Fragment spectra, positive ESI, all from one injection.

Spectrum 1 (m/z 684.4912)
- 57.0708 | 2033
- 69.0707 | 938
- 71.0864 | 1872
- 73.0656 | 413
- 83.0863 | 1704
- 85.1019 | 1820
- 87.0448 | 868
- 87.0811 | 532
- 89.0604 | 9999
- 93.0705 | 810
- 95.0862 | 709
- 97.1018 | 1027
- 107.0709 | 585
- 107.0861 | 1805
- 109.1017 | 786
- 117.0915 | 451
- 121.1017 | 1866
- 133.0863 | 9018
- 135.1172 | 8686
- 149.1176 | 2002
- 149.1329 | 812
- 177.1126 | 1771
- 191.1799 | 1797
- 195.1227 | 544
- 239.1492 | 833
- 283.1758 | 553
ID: Best ion formula, uncertain: C34H70NO12+. Retention 5.9 min. CE 27.5.
Peak assignments: 283.1758 C12H27O7+; 239.1492 C10H23O6+; 195.1227 C8H19O5+; 191.1799 C14H23+; 177.1126 C8H17O4+; 133.0863 C6H13O3+; 117.0915 C6H13O2+; 109.1017 C8H13+; 107.0861 C8H11+; 107.0709 C4H11O3+; 97.1018 C7H13+; 95.0862 C7H11+; 93.0705 C7H9+; 89.0604 C4H9O2+; 87.0811 C5H11O+; 87.0448 C4H7O2+; 85.1019 C6H13+; 83.0863 C6H11+; 73.0656 C4H9O+; 71.0864 C5H11+; 69.0707 C5H9+; 57.0708 C4H9+
Ranked candidates for C34H66O12 [M+NH4]+: CC(C)CC(C)(C#CC(C)(CC(C)C)OCCOCCOCCOCCOCCO)OCCOCCOCCOCCOCCO, p=0.35; something else, p=0.65

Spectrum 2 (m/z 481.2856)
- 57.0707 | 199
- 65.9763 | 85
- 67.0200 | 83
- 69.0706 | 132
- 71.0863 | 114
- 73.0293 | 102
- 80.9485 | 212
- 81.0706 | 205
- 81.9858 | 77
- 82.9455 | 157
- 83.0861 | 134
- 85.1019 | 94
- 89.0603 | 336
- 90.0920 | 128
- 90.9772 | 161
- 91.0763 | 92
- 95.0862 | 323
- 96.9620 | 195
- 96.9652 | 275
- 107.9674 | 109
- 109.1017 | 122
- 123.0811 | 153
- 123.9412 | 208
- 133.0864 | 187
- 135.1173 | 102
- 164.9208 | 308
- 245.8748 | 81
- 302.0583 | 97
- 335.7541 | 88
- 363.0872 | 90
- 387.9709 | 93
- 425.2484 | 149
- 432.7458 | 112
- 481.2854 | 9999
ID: Best ion formula, uncertain: C28H43NaO3P+. This ion alone may not settle the call. Retention 5.9 min. CE 27.5.

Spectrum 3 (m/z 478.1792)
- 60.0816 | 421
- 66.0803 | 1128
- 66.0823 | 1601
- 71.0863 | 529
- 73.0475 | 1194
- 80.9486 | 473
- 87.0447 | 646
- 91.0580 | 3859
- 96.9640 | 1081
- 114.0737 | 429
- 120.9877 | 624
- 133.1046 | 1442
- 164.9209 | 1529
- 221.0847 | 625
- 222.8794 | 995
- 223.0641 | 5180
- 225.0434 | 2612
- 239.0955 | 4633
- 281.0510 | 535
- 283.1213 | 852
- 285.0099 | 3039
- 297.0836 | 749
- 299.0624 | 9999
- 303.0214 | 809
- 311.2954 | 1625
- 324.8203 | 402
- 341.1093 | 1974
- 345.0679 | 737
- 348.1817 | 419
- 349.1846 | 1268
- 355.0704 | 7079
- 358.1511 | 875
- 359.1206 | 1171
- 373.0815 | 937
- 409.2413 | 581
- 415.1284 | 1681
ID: Likely siloxane background ion. Retention 6.0 min. CE 27.5.

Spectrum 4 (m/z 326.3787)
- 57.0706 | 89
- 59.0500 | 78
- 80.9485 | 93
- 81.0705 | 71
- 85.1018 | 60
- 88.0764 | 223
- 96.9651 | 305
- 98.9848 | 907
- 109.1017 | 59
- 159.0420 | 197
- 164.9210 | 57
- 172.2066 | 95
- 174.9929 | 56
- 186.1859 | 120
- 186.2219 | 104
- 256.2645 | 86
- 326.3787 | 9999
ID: Best ion formula, uncertain: C22H48N+. Retention 6.0 min. CE 27.5.

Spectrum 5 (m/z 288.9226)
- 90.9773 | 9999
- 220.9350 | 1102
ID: Likely inorganic or metal-containing ion. Retention 6.0 min. CE 27.5.

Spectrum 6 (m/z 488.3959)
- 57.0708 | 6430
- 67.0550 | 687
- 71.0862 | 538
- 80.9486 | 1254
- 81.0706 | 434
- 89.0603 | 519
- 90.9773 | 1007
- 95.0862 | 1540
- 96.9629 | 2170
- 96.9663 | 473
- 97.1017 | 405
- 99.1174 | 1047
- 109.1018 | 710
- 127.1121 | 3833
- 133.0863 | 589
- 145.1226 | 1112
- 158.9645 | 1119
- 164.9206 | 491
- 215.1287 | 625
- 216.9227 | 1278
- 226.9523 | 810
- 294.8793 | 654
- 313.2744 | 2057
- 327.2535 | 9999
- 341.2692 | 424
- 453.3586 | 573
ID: Best ion formula, uncertain: C27H54NO6+. Retention 6.0 min. CE 27.5.
Peak assignments: 453.3586 C27H49O5+ (loss of H2O + NH3); 341.2692 C20H37O4+; 327.2535 C19H35O4+; 313.2744 C19H37O3+; 215.1287 C11H19O4+; 145.1226 C8H17O2+; 127.1121 C8H15O+; 109.1018 C8H13+; 99.1174 C7H15+; 97.1017 C7H13+; 95.0862 C7H11+; 81.0706 C6H9+; 71.0862 C5H11+; 67.0550 C5H7+; 57.0708 C4H9+

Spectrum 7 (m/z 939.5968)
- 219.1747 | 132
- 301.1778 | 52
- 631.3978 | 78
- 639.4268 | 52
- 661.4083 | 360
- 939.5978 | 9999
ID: Tentatively CC(C)(C)c1cc(CCC(=O)OCC(CO)(COC(=O)CCc2cc(C(C)(C)C)c(O)c(C(C)(C)C)c2)COC(=O)CCc2cc(C(C)(C)C)c(O)c(C(C)(C)C)c2)cc(C(C)(C)C)c1O (C56H84O10, [M+Na]+). Class: Benzene and substituted derivatives. Retention 6.0 min. CE 27.5.
Peak assignments: 939.5978 precursor; 661.4083 C39H58NaO7+; 631.3978 C38H56NaO6+; 301.1778 C17H26NaO3+; 219.1747 C15H23O+
Ranked candidates for C56H84O10 [M+Na]+: CC(C)(C)c1cc(CCC(=O)OCC(CO)(COC(=O)CCc2cc(C(C)(C)C)c(O)c(C(C)(C)C)c2)COC(=O)CCc2cc(C(C)(C)C)c(O)c(C(C)(C)C)c2)cc(C(C)(C)C)c1O, p=0.62; something else, p=0.38

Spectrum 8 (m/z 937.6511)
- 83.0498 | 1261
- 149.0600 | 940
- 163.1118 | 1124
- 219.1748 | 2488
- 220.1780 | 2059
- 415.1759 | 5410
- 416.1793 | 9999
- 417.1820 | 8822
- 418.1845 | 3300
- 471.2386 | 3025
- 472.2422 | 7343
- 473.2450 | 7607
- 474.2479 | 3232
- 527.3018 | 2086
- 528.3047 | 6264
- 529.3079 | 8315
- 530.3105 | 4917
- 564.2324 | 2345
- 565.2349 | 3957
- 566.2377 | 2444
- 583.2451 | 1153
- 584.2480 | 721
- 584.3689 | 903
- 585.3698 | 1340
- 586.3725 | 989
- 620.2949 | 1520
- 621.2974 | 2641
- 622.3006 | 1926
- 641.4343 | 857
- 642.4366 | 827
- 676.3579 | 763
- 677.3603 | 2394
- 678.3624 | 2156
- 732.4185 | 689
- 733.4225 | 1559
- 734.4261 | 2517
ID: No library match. No formula scored well. Low-mass fragments fit 83.0498 C5H7O+. Retention 6.0 min. CE 27.5.

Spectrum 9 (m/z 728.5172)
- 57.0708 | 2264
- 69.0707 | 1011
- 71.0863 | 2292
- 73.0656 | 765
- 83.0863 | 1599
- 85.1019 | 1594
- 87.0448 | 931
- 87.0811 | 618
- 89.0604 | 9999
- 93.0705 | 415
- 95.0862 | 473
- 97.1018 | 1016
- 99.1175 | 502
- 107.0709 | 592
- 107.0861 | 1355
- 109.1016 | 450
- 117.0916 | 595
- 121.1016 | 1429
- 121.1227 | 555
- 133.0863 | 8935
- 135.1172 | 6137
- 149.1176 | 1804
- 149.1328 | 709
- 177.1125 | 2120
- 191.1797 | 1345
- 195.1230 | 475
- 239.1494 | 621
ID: Best ion formula, uncertain: C36H74NO13+. The call may need more than this one scan. Retention 6.0 min. CE 27.5.
Peak assignments: 239.1494 C10H23O6+; 195.1230 C8H19O5+; 191.1797 C14H23+; 177.1125 C8H17O4+; 133.0863 C6H13O3+; 117.0916 C6H13O2+; 109.1016 C8H13+; 107.0861 C8H11+; 107.0709 C4H11O3+; 99.1175 C7H15+; 97.1018 C7H13+; 95.0862 C7H11+; 93.0705 C7H9+; 89.0604 C4H9O2+; 87.0811 C5H11O+; 87.0448 C4H7O2+; 85.1019 C6H13+; 83.0863 C6H11+; 73.0656 C4H9O+; 71.0863 C5H11+; 69.0707 C5H9+; 57.0708 C4H9+
Ranked candidates for C36H70O13 [M+NH4]+: CCCCCCCCCC(=O)OCCOCCOCCOCCOCCOCCOCCOCCOCCOCCOC(=O)CCCCC, p=0.12; CCCCC(CC)C(=O)OCCOCCOCCOCCOCCOCCOCCOCCOCCOCCOC(=O)C(CC)CCCC, p=0.08; CCCCCCCC(=O)OCCOCCOCCOCCOCCOCCOCCOCCOCCOCCOC(=O)C(CC)CCCC, p=0.04; something else, p=0.76

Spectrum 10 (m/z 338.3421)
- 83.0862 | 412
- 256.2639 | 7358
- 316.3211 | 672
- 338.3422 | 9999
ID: Likely formula C22H43NO ([M+H]+, ion C22H44NO+). Retention 6.0 min. CE 27.5.
Peak assignments: 338.3422 precursor; 256.2639 C16H34NO+ (loss of C6H10); 83.0862 C6H11+
Ranked candidates for C22H43NO [M+H]+: N-cyclohexylhexadecanamide, CCCCCCCCCCCCCCCC(=O)NC1CCCCC1, p=0.11; something else, p=0.89

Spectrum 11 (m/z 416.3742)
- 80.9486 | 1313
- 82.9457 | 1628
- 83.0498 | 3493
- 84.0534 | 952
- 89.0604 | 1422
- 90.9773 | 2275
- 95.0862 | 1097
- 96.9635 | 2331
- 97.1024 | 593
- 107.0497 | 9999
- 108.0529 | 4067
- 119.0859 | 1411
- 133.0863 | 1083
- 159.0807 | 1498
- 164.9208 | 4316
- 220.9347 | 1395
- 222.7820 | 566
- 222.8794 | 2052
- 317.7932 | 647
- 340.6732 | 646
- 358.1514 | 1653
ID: Best ion formula, uncertain: C24H50NO4+. Retention 6.0 min. CE 27.5.

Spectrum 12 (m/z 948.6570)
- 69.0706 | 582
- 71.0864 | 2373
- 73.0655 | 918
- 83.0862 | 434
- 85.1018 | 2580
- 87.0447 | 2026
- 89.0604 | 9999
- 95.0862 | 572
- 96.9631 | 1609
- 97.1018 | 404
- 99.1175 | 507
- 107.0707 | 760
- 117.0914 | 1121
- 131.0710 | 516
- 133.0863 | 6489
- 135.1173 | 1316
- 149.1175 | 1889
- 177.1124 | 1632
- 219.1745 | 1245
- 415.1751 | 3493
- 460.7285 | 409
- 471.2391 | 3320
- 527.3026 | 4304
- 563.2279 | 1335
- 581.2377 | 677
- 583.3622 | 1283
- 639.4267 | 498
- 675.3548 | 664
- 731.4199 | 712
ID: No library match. No formula scored well. Low-mass fragments fit 133.0863 C6H13O3+, 131.0710 C6H11O3+, 117.0914 C6H13O2+, 107.0707 C4H11O3+, 99.1175 C7H15+, 95.0862 C7H11+, 89.0604 C4H9O2+, 87.0447 C4H7O2+, 85.1018 C6H13+, 73.0655 C4H9O+, 71.0864 C5H11+, 69.0706 C5H9+. Retention 6.1 min. CE 27.5.

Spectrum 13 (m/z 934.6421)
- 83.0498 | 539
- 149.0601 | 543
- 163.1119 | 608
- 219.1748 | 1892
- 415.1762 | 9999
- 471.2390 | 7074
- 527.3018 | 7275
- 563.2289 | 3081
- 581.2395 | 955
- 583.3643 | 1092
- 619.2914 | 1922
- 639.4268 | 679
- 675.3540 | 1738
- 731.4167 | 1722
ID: Tentatively CC(C)(C)c1cc(CCC(=O)OCC(CO)(COC(=O)CCc2cc(C(C)(C)C)c(O)c(C(C)(C)C)c2)COC(=O)CCc2cc(C(C)(C)C)c(O)c(C(C)(C)C)c2)cc(C(C)(C)C)c1O (C56H84O10, [M+NH4]+). Retention 6.1 min. CE 27.5.
Peak assignments: 639.4268 C39H59O7+; 583.3643 C35H51O7+; 581.2395 C32H37O10+; 527.3018 C31H43O7+; 471.2390 C27H35O7+; 415.1762 C23H27O7+; 219.1748 C15H23O+; 163.1119 C11H15O+; 149.0601 C9H9O2+; 83.0498 C5H7O+
Ranked candidates for C56H84O10 [M+NH4]+: CC(C)(C)c1cc(CCC(=O)OCC(CO)(COC(=O)CCc2cc(C(C)(C)C)c(O)c(C(C)(C)C)c2)COC(=O)CCc2cc(C(C)(C)C)c(O)c(C(C)(C)C)c2)cc(C(C)(C)C)c1O, p=0.70; something else, p=0.30

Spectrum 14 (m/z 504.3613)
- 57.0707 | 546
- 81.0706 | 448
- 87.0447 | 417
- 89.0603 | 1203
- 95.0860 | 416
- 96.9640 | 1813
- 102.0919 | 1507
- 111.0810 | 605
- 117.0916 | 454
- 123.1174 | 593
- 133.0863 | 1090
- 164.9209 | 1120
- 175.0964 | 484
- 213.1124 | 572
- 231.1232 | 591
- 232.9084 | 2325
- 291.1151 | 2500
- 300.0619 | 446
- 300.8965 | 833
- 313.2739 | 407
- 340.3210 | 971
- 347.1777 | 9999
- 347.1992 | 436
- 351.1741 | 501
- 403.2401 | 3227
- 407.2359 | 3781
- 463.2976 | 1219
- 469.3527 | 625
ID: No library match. No formula scored well. Low-mass fragments fit 133.0863 C6H13O3+, 111.0810 C7H11O+, 102.0919 C5H12NO+, 89.0603 C4H9O2+, 57.0707 C4H9+. Retention 6.1 min. CE 27.5.

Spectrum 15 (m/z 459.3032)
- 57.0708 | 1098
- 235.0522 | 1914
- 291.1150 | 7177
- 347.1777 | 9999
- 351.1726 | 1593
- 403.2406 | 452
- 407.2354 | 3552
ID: Tentatively bis(2,4-ditert-butylphenyl) hydrogen phosphite, CC(C)(C)c1ccc(OP(O)Oc2ccc(C(C)(C)C)cc2C(C)(C)C)c(C(C)(C)C)c1 (C28H43O3P, [M+H]+). Class: Benzene and substituted derivatives. Retention 6.1 min. CE 27.5.
Peak assignments: 403.2406 C24H36O3P+ (loss of C4H8); 347.1777 C20H28O3P+; 291.1150 C16H20O3P+; 235.0522 C12H12O3P+; 57.0708 C4H9+
Ranked candidates for C28H43O3P [M+H]+: bis(2,4-ditert-butylphenyl) hydrogen phosphite, CC(C)(C)c1ccc(OP(O)Oc2ccc(C(C)(C)C)cc2C(C)(C)C)c(C(C)(C)C)c1, p=0.60; something else, p=0.40

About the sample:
Organism or sample type: Homo sapiens
Acquired on: Thermo Q Exactive Orbitrap
Material: adipose tissue
Extract: hexane phase (neutral lipids)
Clinical group: healthy
Run details: chromatography: Reversed phase; Thermo Accucore C18 (150 x 2.1mm,2.6um); sample source: Gluteal WAT
Data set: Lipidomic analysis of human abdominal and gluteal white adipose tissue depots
